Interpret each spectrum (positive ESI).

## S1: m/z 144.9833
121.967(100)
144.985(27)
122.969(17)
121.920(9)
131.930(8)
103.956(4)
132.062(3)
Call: Tentative composition C5H2N2NaS+. This scan alone may not settle the call. Some main peaks are unassigned, so the spectrum may be mixed. It comes off at 587 s.

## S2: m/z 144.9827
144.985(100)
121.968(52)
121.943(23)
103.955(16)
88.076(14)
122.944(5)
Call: Composition C5H2N2NaS+; not identified further. It comes off at 562 s.

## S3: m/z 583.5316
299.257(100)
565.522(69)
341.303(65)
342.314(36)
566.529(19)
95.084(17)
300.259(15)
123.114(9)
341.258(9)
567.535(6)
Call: Tentative composition C36H71O5+. It comes off at 576 s.
Peaks:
- 565.522 = C36H69O4+
- 341.303 = C21H41O3+
- 299.257 = C18H35O3+
- 95.084 = C7H11+

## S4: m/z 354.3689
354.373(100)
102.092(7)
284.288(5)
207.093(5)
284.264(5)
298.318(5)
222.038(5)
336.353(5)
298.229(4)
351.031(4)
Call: Tentative composition C23H48NO+. This scan alone may not settle the call. It comes off at 570 s.

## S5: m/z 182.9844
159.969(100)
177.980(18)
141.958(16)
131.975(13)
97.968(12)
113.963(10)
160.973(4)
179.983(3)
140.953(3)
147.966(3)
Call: Reads as inorganic or metal-containing ion. It comes off at 600 s.

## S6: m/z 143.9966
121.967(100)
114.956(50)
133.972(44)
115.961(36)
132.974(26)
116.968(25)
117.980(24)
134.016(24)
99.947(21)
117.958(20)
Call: Reads as inorganic or metal-containing ion. This scan alone may not settle the call. It comes off at 599 s.

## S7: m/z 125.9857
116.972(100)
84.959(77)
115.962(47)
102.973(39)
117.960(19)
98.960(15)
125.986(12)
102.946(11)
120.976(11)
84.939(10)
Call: Reads as inorganic or metal-containing ion. It comes off at 601 s.

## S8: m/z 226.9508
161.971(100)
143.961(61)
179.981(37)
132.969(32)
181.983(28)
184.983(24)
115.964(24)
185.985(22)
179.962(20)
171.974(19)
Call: Reads as inorganic or metal-containing ion. This scan alone may not settle the call. It comes off at 598 s.

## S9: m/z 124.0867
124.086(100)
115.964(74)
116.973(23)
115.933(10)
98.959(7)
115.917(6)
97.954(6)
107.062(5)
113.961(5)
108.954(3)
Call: Tentative composition C6H10N3+. It comes off at 597 s.

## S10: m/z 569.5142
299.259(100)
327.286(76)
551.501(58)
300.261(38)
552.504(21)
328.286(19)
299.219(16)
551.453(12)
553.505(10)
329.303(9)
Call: Tentative composition C35H69O5+. It comes off at 556 s.
Peaks:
- 551.501 = C35H67O4+
- 329.303 = C20H41O3+
- 327.286 = C20H39O3+
- 299.259 = C18H35O3+
- 299.219 = C17H31O4+

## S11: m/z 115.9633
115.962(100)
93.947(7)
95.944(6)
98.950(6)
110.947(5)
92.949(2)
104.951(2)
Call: Reads as inorganic or metal-containing ion. This scan alone may not settle the call. It comes off at 597 s.

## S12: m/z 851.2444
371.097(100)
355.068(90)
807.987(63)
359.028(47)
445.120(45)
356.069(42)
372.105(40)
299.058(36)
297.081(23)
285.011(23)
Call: Reads as siloxane background ion. It comes off at 570 s.

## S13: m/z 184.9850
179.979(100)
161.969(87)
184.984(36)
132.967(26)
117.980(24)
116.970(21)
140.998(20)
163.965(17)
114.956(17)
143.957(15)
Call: Reads as inorganic or metal-containing ion. It comes off at 598 s.

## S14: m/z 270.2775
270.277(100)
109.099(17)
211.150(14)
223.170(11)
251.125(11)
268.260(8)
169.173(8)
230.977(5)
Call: Tentative composition C17H36NO+. This scan alone may not settle the call. It comes off at 560 s.

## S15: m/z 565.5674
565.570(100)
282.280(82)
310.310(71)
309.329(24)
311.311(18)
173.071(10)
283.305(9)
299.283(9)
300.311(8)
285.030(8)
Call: Tentatively N-[2-(hexadecanoylamino)ethyl]octadecanamide, CCCCCCCCCCCCCCCCCC(=O)NCCNC(=O)CCCCCCCCCCCCCCC or a related isomer (C36H72N2O2, [M+H]+). This scan alone may not settle the call. It comes off at 584 s.
Peaks:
- 565.570 = C36H73N2O2+ (precursor)
- 310.310 = C20H40NO+
- 309.329 = C20H41N2+
- 282.280 = C18H36NO+
Chance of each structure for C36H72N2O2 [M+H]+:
- N-[2-(hexadecanoylamino)ethyl]octadecanamide, CCCCCCCCCCCCCCCCCC(=O)NCCNC(=O)CCCCCCCCCCCCCCC: 68%
- other: 32%

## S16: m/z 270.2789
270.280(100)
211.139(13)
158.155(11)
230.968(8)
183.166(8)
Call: Tentative composition C17H36NO+. It comes off at 591 s.

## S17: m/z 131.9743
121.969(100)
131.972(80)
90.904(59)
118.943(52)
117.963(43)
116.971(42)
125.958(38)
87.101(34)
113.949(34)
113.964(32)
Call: Reads as inorganic or metal-containing ion. This scan alone may not settle the call. It comes off at 600 s.

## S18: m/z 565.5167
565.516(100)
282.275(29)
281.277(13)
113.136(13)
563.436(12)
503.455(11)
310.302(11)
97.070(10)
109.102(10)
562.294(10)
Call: Composition C36H69O4+; not identified further. This ion alone may not settle the call. It comes off at 577 s.

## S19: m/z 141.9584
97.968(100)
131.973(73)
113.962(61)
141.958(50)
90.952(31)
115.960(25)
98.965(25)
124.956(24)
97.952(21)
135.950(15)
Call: Reads as inorganic or metal-containing ion. This scan alone may not settle the call. It comes off at 600 s.

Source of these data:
Organism: Staphylococcus epidermidis
Mass spectrometer: maXis
Study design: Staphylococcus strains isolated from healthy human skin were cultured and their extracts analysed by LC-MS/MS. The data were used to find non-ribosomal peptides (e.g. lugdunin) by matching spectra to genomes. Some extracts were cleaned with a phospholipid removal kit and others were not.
Medium: Tryptic Soy Broth
Extract: methanol
Material: bacterial culture supernatant extract
Setting: healthy human skin isolate
Dataset: Staphylococcus healthy skin isolates
MassIVE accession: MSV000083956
